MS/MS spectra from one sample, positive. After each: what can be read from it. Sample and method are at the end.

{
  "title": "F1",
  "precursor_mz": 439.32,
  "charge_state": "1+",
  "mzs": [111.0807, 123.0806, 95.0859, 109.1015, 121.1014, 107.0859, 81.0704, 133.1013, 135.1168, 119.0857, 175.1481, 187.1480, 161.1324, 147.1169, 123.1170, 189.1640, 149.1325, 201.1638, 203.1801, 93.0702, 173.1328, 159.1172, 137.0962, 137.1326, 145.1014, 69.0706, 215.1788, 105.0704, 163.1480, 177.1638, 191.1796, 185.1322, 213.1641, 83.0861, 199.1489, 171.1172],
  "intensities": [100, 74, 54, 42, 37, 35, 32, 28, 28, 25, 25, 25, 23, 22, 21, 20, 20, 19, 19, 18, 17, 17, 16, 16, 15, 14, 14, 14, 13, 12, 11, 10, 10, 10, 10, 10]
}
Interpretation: Small ions: 173.1328 C13H17+, 171.1172 C13H15+, 163.1480 C12H19+, 161.1324 C12H17+, 159.1172 C12H15+, 149.1325 C11H17+, 145.1014 C11H13+, 137.1326 C10H17+, 137.0962 C9H13O+, 123.0806 C8H11O+, 119.0857 C9H11+, 111.0807 C7H11O+, 109.1015 C8H13+, 107.0859 C8H11+, 105.0704 C8H9+, 95.0859 C7H11+, 93.0702 C7H9+, 83.0861 C6H11+, 81.0704 C6H9+, 69.0706 C5H9+. Retention 6.7 min.

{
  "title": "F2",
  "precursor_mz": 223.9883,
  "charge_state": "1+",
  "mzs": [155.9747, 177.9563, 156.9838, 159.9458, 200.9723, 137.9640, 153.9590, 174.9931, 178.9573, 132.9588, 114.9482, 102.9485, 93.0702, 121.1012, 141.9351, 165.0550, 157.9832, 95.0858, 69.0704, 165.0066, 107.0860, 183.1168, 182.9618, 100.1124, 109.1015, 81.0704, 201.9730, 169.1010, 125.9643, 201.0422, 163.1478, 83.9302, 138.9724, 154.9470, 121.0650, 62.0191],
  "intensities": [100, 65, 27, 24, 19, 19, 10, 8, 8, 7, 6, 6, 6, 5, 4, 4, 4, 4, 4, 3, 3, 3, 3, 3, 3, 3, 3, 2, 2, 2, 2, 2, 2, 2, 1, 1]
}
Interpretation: Likely inorganic or metal-containing ion. Retention 6.7 min.

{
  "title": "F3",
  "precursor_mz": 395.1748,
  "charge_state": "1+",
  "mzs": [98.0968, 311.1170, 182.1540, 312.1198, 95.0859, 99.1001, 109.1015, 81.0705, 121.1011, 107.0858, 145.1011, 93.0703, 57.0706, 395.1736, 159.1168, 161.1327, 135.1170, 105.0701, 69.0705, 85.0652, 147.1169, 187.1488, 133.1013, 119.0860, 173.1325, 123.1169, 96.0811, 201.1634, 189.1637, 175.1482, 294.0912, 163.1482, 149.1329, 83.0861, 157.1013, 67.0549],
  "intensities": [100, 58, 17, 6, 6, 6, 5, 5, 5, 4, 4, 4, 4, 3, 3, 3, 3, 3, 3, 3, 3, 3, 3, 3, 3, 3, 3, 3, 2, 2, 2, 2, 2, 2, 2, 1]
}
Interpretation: Small ions: 109.1015 C8H13+, 98.0968 C6H12N+, 95.0859 C7H11+, 81.0705 C6H9+. Retention 6.7 min.

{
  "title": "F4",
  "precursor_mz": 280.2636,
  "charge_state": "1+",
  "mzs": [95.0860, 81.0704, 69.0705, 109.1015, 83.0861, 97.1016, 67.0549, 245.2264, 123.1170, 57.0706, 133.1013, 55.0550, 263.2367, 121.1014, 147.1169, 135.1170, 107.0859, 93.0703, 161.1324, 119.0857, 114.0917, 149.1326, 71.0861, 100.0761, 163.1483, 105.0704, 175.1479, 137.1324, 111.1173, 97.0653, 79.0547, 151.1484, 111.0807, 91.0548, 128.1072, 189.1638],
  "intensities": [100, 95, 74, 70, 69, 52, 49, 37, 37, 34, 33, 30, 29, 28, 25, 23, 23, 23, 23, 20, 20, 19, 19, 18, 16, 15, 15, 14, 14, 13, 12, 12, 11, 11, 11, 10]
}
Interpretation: Small ions: 163.1483 C12H19+, 151.1484 C11H19+, 149.1326 C11H17+, 137.1324 C10H17+, 128.1072 C7H14NO+, 114.0917 C6H12NO+, 111.1173 C8H15+, 111.0807 C7H11O+, 109.1015 C8H13+, 107.0859 C8H11+, 100.0761 C5H10NO+, 97.1016 C7H13+, 97.0653 C6H9O+, 95.0860 C7H11+, 93.0703 C7H9+, 83.0861 C6H11+, 81.0704 C6H9+, 79.0547 C6H7+, 71.0861 C5H11+, 69.0705 C5H9+, 67.0549 C5H7+. Retention 6.7 min.

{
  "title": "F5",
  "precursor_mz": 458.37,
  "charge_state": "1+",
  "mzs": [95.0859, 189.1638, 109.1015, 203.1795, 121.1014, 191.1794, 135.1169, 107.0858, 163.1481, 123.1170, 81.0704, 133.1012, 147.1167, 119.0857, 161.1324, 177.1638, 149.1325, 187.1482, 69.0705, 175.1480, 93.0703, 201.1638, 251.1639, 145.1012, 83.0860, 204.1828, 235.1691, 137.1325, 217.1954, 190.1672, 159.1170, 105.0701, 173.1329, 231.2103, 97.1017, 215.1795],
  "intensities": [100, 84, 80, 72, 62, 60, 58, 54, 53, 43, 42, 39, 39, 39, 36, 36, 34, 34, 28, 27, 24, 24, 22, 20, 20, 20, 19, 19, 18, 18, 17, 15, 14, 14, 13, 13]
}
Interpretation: Ion formula C30H49O3+; adduct and structure open. The selected precursor is its M+1 isotope peak. Retention 6.8 min.

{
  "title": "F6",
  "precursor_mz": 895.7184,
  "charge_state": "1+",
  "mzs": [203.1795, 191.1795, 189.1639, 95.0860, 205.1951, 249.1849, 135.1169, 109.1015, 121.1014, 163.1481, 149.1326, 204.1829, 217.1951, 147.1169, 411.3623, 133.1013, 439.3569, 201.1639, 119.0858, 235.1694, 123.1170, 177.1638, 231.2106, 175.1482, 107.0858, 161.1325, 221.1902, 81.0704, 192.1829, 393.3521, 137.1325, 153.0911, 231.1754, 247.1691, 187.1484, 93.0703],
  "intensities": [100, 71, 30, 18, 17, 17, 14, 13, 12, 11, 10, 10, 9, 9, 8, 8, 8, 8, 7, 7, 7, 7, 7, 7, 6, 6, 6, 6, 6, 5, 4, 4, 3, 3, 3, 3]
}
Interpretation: Small ions: 163.1481 C12H19+, 161.1325 C12H17+, 149.1326 C11H17+, 119.0858 C9H11+, 109.1015 C8H13+, 107.0858 C8H11+, 95.0860 C7H11+, 81.0704 C6H9+. Retention 6.8 min.

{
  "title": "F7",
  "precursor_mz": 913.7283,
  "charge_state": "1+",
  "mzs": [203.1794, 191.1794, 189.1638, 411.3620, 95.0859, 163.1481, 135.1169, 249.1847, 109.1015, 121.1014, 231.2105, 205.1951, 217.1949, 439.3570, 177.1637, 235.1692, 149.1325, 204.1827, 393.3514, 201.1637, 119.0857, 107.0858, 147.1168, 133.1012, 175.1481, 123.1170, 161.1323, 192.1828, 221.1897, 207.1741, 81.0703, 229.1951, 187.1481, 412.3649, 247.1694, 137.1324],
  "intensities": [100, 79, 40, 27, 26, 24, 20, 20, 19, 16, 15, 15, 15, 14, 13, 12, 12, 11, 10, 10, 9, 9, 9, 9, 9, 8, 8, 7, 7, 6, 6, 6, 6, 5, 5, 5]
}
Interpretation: Small ions: 163.1481 C12H19+, 161.1323 C12H17+, 149.1325 C11H17+, 119.0857 C9H11+, 109.1015 C8H13+, 107.0858 C8H11+, 95.0859 C7H11+, 81.0703 C6H9+. Retention 6.8 min.

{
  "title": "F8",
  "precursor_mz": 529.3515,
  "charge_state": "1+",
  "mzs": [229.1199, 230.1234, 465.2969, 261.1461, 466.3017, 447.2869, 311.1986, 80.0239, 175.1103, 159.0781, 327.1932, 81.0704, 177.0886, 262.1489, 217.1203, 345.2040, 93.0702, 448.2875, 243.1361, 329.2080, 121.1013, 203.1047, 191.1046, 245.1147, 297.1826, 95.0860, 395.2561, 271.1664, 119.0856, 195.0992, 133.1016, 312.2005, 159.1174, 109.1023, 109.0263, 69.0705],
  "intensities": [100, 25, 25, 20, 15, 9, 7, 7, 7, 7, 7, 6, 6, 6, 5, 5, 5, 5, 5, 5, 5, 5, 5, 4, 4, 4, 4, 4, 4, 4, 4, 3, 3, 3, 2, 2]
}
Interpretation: Small ions: 93.0702 C7H9+, 81.0704 C6H9+, 80.0239 C3H2N3+. Retention 6.8 min.

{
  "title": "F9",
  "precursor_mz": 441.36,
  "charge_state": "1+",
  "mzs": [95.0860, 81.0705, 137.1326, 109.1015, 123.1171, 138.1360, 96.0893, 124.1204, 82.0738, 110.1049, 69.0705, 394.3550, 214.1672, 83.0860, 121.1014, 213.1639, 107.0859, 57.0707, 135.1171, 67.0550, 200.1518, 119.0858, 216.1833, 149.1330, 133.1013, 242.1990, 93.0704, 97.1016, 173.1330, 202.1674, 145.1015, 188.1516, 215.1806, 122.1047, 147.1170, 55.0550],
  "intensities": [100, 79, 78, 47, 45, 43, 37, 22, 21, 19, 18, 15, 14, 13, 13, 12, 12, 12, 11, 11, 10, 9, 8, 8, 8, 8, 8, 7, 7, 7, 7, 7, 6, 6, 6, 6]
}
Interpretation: Small ions: 173.1330 C13H17+, 149.1330 C11H17+, 145.1015 C11H13+, 137.1326 C10H17+, 119.0858 C9H11+, 109.1015 C8H13+, 107.0859 C8H11+, 97.1016 C7H13+, 95.0860 C7H11+, 93.0704 C7H9+, 83.0860 C6H11+, 81.0705 C6H9+, 69.0705 C5H9+. Retention 6.8 min.

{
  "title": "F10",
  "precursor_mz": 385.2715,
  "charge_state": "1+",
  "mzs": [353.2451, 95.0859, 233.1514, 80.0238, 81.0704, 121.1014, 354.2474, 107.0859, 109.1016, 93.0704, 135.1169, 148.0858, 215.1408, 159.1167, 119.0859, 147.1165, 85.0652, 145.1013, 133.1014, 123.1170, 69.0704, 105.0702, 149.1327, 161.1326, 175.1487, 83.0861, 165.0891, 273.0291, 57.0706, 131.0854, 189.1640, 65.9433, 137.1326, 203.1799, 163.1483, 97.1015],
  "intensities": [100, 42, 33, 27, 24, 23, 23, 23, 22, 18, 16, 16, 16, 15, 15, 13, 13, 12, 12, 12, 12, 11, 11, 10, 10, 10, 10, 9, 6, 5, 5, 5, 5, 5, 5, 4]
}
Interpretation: Small ions: 161.1326 C12H17+, 159.1167 C12H15+, 149.1327 C11H17+, 145.1013 C11H13+, 131.0854 C10H11+, 119.0859 C9H11+, 109.1016 C8H13+, 107.0859 C8H11+, 105.0702 C8H9+, 95.0859 C7H11+, 93.0704 C7H9+, 85.0652 C5H9O+, 83.0861 C6H11+, 81.0704 C6H9+, 80.0238 C3H2N3+, 69.0704 C5H9+, 57.0706 C4H9+. Retention 6.8 min.

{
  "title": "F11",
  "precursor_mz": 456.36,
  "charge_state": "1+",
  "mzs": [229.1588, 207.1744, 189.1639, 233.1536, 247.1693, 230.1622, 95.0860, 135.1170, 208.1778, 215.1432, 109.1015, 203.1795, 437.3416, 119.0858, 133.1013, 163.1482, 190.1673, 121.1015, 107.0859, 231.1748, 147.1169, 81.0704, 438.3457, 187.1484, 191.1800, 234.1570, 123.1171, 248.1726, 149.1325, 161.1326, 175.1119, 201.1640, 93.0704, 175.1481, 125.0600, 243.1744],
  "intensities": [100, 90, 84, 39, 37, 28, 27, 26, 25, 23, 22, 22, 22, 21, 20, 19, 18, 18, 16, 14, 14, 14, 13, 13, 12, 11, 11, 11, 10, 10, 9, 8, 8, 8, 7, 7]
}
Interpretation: Small ions: 163.1482 C12H19+, 161.1326 C12H17+, 149.1325 C11H17+, 125.0600 C7H9O2+, 119.0858 C9H11+, 109.1015 C8H13+, 107.0859 C8H11+, 95.0860 C7H11+, 93.0704 C7H9+, 81.0704 C6H9+. Retention 6.9 min.

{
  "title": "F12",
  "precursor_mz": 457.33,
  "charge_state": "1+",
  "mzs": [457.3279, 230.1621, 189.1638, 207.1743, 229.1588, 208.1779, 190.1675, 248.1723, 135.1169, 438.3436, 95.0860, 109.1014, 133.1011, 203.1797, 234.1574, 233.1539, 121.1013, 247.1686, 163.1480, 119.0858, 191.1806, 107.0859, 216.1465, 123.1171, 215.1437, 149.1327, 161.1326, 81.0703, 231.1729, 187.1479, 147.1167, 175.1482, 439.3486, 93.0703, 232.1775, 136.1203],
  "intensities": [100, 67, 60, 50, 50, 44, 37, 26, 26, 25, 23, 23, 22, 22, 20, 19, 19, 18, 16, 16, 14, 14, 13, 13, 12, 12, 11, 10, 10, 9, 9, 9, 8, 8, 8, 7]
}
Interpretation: Small ions: 163.1480 C12H19+, 161.1326 C12H17+, 149.1327 C11H17+, 119.0858 C9H11+, 109.1014 C8H13+, 107.0859 C8H11+, 95.0860 C7H11+, 93.0703 C7H9+, 81.0703 C6H9+. Retention 6.9 min.

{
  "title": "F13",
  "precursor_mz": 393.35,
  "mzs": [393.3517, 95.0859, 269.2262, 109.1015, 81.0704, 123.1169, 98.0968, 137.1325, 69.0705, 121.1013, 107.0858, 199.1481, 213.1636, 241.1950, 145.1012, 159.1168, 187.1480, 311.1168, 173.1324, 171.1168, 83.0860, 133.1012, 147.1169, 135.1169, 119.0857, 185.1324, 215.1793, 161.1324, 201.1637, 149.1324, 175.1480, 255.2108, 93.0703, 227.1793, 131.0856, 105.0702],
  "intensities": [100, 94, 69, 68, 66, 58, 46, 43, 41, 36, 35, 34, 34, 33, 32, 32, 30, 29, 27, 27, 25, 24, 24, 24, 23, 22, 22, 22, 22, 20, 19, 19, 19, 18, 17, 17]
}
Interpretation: Small ions: 173.1324 C13H17+, 171.1168 C13H15+, 161.1324 C12H17+, 159.1168 C12H15+, 149.1324 C11H17+, 145.1012 C11H13+, 137.1325 C10H17+, 131.0856 C10H11+, 119.0857 C9H11+, 109.1015 C8H13+, 107.0858 C8H11+, 105.0702 C8H9+, 98.0968 C6H12N+, 95.0859 C7H11+, 93.0703 C7H9+, 83.0860 C6H11+, 81.0704 C6H9+, 69.0705 C5H9+. Retention 6.9 min.

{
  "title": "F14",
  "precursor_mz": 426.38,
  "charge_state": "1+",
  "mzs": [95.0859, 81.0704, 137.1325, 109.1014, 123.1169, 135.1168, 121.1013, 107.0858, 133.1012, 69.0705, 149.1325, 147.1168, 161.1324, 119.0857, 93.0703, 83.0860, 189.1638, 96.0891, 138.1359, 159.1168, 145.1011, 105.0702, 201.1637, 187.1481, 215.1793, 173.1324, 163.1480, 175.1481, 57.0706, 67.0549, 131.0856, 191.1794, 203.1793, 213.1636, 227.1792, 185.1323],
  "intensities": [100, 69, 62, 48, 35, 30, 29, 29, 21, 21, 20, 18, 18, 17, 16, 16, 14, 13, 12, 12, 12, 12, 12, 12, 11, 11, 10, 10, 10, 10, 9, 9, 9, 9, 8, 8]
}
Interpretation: Small ions: 173.1324 C13H17+, 163.1480 C12H19+, 161.1324 C12H17+, 159.1168 C12H15+, 149.1325 C11H17+, 145.1011 C11H13+, 137.1325 C10H17+, 131.0856 C10H11+, 119.0857 C9H11+, 109.1014 C8H13+, 107.0858 C8H11+, 105.0702 C8H9+, 95.0859 C7H11+, 93.0703 C7H9+, 83.0860 C6H11+, 81.0704 C6H9+, 69.0705 C5H9+, 67.0549 C5H7+, 57.0706 C4H9+. Retention 6.9 min.

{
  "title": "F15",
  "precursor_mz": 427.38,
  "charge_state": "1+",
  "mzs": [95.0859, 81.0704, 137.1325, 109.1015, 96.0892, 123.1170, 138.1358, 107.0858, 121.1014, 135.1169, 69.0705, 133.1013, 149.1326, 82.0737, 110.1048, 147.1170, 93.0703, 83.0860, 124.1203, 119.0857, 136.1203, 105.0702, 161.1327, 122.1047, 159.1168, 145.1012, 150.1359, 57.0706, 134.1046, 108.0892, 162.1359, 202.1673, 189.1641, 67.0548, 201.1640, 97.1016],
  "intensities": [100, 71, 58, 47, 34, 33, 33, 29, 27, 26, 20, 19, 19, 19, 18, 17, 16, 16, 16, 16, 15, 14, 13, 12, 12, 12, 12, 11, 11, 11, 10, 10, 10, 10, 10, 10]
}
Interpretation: Small ions: 161.1327 C12H17+, 159.1168 C12H15+, 149.1326 C11H17+, 145.1012 C11H13+, 137.1325 C10H17+, 119.0857 C9H11+, 109.1015 C8H13+, 107.0858 C8H11+, 105.0702 C8H9+, 97.1016 C7H13+, 95.0859 C7H11+, 93.0703 C7H9+, 83.0860 C6H11+, 81.0704 C6H9+, 69.0705 C5H9+, 67.0548 C5H7+. Retention 6.9 min.

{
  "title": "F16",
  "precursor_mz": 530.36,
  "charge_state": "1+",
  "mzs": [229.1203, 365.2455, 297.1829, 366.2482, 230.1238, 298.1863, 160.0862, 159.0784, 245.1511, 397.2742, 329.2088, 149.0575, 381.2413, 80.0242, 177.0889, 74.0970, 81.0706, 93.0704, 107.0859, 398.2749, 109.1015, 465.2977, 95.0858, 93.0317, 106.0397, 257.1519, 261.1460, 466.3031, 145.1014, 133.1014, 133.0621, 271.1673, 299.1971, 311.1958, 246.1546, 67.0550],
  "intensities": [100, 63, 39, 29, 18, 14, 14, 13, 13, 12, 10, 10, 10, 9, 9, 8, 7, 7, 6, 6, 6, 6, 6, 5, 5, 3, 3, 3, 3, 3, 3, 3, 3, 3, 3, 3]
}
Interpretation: Small ions: 109.1015 C8H13+, 107.0859 C8H11+, 95.0858 C7H11+, 93.0704 C7H9+, 81.0706 C6H9+, 80.0242 C3H2N3+, 74.0970 C4H12N+. Retention 6.9 min.

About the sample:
Sample origin: Euphorbiaceae
Instrument: Q-Exactive Plus
Preparation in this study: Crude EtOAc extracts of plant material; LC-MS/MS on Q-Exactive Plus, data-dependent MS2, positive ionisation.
Setting: New Caledonia
Extract: ethyl acetate
Method: Q-Exactive Plus, ddMS2, positive mode
Material: plant crude extract
Project: New Caledonian Euphorbiaceae part2
MassIVE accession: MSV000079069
